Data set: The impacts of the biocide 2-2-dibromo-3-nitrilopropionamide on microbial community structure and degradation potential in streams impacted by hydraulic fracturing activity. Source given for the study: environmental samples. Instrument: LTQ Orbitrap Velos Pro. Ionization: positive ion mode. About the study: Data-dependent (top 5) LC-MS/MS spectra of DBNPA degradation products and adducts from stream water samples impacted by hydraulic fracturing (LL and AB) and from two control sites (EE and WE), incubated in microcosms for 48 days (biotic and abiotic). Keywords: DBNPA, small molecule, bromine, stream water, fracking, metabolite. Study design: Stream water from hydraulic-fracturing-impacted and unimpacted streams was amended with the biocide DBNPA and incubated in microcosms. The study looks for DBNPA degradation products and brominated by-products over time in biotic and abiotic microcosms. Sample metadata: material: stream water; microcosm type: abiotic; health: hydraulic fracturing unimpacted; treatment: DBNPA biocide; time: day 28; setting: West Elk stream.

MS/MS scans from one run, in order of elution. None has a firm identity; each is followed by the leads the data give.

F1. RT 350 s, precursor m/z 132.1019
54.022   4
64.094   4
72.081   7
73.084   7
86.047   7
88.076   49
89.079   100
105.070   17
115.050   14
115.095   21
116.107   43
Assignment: C6H14NO2+; most likely C6H13NO2 as [M+H]+. No structure assigned. Some main peaks are unassigned, so the spectrum may be mixed.

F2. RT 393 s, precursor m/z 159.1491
60.899   2
65.897   2
71.949   2
72.081   17 <C4H10N+ loss of C4H9NO>
96.961   5
98.096   20 <C6H12N+ loss of C2H7NO>
101.079   5
113.060   4
113.115   2
114.063   8
114.091   21 <C6H12NO+ loss of C2H7N>
114.972   5
115.095   32
115.123   11 <C6H15N2+ loss of C2H4O>
116.107   60 <C6H14NO+ loss of C2H5N>
126.990   3
136.006   3
140.107   14
141.110   100
141.139   34 <C8H17N2+ loss of H2O>
142.095   3
142.123   77 <C8H16NO+ loss of NH3>
Assignment: C8H19N2O+; most likely C8H18N2O as [M+H]+. No structure assigned.

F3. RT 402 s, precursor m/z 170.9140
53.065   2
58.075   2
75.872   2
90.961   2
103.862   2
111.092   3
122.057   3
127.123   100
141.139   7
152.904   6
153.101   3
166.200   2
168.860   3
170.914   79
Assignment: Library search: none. No formula scored well.

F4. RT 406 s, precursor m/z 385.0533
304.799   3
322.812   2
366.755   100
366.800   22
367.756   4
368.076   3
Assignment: Reads as inorganic or metal-containing ion.

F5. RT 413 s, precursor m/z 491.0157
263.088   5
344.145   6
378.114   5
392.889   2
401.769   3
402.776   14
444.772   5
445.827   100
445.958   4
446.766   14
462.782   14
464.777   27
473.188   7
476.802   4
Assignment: Reads as inorganic or metal-containing ion.

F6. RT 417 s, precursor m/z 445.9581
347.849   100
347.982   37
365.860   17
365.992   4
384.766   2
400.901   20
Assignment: Reads as inorganic or metal-containing ion.

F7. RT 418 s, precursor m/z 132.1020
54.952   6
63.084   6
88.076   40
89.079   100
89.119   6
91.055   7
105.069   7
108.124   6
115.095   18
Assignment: C6H14NO2+; most likely C6H13NO2 as [M+H]+. No structure assigned. Some main peaks are unassigned, so the spectrum may be mixed.

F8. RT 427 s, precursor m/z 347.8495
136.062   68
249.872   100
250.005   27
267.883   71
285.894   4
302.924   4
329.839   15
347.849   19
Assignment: Reads as inorganic or metal-containing ion. This scan alone may not settle the call.
